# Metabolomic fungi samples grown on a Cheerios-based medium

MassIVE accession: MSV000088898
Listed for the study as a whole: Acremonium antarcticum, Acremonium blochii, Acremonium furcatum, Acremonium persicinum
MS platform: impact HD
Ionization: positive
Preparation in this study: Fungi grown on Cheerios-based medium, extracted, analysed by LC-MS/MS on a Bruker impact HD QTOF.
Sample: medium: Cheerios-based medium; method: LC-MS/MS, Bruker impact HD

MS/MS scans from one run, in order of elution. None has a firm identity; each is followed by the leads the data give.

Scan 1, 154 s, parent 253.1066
[111.0426 = 196, 119.0804 = 88, 120.0514 = 57, 121.1004 = 64 (C9H13+), 123.0440 = 432, 123.0798 = 171 (C8H11O+), 125.0602 = 999 (C7H9O2+), 126.0616 = 82, 137.0986 = 64, 141.0547 = 258 (C7H9O3+), 143.0585 = 64, 159.1190 = 60, 215.0530 = 85, 233.0815 = 78]
What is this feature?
Ion formula probably C13H17O5+. (p = 0.74)

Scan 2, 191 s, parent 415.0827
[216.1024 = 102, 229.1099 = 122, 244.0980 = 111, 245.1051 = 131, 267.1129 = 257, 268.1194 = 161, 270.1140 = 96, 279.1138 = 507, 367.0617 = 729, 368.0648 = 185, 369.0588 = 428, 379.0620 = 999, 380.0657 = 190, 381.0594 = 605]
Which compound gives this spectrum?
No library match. No formula scored well. Precursor loses 2 H2O to 379.0620.

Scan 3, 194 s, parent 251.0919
[121.0284 = 161 (C7H5O2+), 123.0443 = 500, 137.0585 = 451, 149.0601 = 781 (C9H9O2+), 151.0766 = 999 (C9H11O2+), 163.0394 = 263 (C9H7O3+), 165.0558 = 524 (C9H9O3+), 167.0710 = 608 (C9H11O3+), 177.0558 = 260 (C10H9O3+), 179.0708 = 312 (C10H11O3+), 193.0511 = 214 (C10H9O4+), 195.0670 = 236 (C10H11O4+), 235.0631 = 380, 251.0901 = 165 (C13H15O5+ (precursor))]
Which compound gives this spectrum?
Ion formula probably C13H15O5+. (p = 0.80)

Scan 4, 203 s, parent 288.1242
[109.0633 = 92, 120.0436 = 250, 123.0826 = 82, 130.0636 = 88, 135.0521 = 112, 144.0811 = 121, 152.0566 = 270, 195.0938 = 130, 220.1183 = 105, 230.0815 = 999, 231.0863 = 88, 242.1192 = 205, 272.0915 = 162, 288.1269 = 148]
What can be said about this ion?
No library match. No formula scored well. Precursor loses CH2O2 to 242.1192. Low-mass fragments fit 144.0811 C10H10N+.

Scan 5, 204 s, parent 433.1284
[115.0387 = 196 (C5H7O3+), 255.0805 = 223 (C19H11O+), 269.0829 = 593 (C16H13O4+), 271.0779 = 215 (C19H11O2+), 273.0898 = 240 (C19H13O2+), 283.0753 = 196 (C20H11O2+), 289.0862 = 999 (C19H13O3+), 297.0910 = 218 (C21H13O2+), 315.1022 = 374 (C21H15O3+), 317.0852 = 254, 327.0635 = 305 (C21H11O4+), 369.1149 = 214 (C24H17O4+), 415.1173 = 835 (C25H19O6+), 416.1205 = 253]
What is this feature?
Ion formula probably C25H21O7+. (p = 0.53)

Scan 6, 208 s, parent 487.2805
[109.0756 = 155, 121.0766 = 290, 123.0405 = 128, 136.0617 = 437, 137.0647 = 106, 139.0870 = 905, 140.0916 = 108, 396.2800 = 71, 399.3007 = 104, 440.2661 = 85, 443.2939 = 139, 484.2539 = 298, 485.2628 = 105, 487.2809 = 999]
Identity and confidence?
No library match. Formula candidates: C27H39N2O6+ (score 0.29, explains 85%). Precursor loses CO2 to 443.2939.

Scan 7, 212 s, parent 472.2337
[95.0856 = 107 (C7H11+), 124.0399 = 999 (C6H6NO2+), 125.0427 = 96, 133.1004 = 93 (C10H13+), 137.0615 = 88, 149.0609 = 128 (C9H9O2+), 181.0845 = 114, 195.0984 = 100, 197.0804 = 148 (C10H13O4+), 267.1239 = 114 (C14H19O5+), 283.1091 = 104, 428.2455 = 118 (C25H34NO5+), 454.2263 = 133 (C26H32NO6+), 472.2313 = 626 (C26H34NO7+ (precursor))]
What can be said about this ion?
Ion formula probably C26H34NO7+. (p = 0.67)

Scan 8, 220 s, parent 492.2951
[137.0583 = 74, 144.1025 = 999 (C7H14NO2+), 179.1100 = 80, 181.0851 = 68 (C10H13O3+), 209.0781 = 112, 223.0937 = 68, 251.1274 = 124 (C14H19O4+), 265.1083 = 107 (C14H17O5+), 267.1205 = 135, 271.1164 = 109 (C13H19O6+), 277.1428 = 72 (C16H21O4+), 363.0917 = 213, 364.0999 = 135, 492.2964 = 274 (C27H42NO7+ (precursor))]
What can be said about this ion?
Ion formula probably C27H42NO7+. (p = 0.63)
